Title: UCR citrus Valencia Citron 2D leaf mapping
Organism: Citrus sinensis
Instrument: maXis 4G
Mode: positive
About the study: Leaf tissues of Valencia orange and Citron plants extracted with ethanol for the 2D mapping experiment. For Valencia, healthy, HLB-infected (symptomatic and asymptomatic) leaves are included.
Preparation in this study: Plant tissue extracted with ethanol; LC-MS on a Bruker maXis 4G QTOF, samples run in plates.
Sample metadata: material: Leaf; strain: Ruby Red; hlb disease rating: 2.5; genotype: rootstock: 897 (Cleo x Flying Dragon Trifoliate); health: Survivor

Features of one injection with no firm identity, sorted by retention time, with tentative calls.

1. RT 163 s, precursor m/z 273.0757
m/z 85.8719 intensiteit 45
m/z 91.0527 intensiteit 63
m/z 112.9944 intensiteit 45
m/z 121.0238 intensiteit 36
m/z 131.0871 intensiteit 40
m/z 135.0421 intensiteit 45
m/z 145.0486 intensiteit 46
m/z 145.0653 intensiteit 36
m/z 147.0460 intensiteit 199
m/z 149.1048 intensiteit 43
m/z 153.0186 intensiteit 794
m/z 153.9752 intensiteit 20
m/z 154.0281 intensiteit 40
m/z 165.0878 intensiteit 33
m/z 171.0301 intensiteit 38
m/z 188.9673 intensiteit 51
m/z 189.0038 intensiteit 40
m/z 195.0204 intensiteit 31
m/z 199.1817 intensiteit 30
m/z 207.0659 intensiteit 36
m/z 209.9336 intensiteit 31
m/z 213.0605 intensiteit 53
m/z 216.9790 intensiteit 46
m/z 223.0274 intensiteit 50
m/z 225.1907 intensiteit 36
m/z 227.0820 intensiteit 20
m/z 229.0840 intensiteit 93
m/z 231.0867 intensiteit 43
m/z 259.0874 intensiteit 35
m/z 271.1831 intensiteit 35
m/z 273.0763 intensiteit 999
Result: Ion C15H13O5+, likely [M+H]+ of C15H12O5; structure open.
Structure candidates for C15H12O5 [M+H]+, most likely first: naringenin, O=C1CC(c2ccc(O)cc2)Oc2cc(O)cc(O)c21 0.22; Naringenin chalcone, O=C(C=Cc1ccc(O)cc1)c1c(O)cc(O)cc1O 0.04; O=C(C=Cc1ccc(O)cc1)c1c(O)ccc(O)c1O 0.04; none of these 0.70
Peaks: 273.0763: C15H13O5+ (precursor); 229.0840: C14H13O3+ loss of CO2; 207.0659: C11H11O4+ loss of C4H2O; 171.0301: C7H7O5+ loss of C8H6; 153.0186: C7H5O4+ loss of C8H8O; 145.0653: C10H9O+ loss of C5H4O4; 91.0527: C7H7+ loss of C8H6O5

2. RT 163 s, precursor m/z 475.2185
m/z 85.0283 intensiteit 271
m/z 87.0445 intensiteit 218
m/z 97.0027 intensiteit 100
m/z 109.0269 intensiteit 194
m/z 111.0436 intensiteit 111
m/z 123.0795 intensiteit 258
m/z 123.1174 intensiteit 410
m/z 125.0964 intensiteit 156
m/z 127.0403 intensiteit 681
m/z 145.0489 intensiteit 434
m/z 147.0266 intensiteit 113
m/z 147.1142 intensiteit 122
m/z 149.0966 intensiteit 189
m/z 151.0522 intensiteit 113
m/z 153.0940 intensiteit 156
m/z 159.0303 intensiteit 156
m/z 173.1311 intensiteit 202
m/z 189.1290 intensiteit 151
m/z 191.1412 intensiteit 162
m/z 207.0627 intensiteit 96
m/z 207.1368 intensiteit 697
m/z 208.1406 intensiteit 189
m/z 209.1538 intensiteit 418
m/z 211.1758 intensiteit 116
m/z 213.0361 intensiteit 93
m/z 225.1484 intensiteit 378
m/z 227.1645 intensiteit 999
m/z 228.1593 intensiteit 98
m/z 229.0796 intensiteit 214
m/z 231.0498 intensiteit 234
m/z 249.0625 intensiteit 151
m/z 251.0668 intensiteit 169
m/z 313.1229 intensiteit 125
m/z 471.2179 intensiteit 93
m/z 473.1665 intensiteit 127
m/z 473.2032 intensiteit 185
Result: Ion C22H35O11+, likely [M+H]+ of C22H34O11; structure open.
Peaks: 249.0625: C9H13O8+; 231.0498: C9H11O7+; 227.1645: C13H23O3+; 225.1484: C13H21O3+; 209.1538: C13H21O2+; 207.1368: C13H19O2+; 191.1412: C13H19O+; 173.1311: C13H17+; 149.0966: C10H13O+; 145.0489: C6H9O4+; 127.0403: C6H7O3+; 125.0964: C8H13O+; 123.1174: C9H15+; 123.0795: C8H11O+; 111.0436: C6H7O2+; 109.0269: C6H5O2+; 87.0445: C4H7O2+; 85.0283: C4H5O2+

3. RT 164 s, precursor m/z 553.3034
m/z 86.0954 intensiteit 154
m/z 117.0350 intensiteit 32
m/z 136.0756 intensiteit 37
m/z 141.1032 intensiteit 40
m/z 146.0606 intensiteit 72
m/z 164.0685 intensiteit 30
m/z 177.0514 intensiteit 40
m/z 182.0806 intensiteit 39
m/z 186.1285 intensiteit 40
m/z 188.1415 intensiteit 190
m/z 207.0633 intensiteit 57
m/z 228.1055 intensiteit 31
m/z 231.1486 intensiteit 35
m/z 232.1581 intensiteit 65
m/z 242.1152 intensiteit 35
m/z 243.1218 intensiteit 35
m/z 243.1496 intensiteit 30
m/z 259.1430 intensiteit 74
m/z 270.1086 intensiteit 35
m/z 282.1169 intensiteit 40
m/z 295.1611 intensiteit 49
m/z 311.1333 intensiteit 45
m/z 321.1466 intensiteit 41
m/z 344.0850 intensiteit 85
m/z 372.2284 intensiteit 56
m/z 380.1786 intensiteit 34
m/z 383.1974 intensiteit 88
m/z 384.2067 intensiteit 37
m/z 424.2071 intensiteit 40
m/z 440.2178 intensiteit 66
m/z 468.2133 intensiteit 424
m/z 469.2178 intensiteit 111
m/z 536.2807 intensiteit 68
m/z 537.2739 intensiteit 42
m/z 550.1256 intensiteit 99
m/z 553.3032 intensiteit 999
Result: Ion C30H41N4O6+, likely [M+H]+ of C30H40N4O6; structure open.
Peaks: 553.3032: C30H41N4O6+ (precursor); 537.2739: C29H37N4O6+ loss of CH4; 468.2133: C25H30N3O6+ loss of C5H11N; 380.1786: C18H26N3O6+ loss of C12H15N; 344.0850: C16H14N3O6+; 311.1333: C13H19N4O5+; 295.1611: C10H23N4O6+; 270.1086: C11H16N3O5+; 259.1430: C15H19N2O2+; 243.1496: C15H19N2O+; 231.1486: C14H19N2O+; 188.1415: C13H18N+; 186.1285: C13H16N+; 182.0806: C9H12NO3+; 177.0514: C5H9N2O5+; 146.0606: C9H8NO+; 141.1032: C7H13N2O+; 136.0756: C8H10NO+; 86.0954: C5H12N+
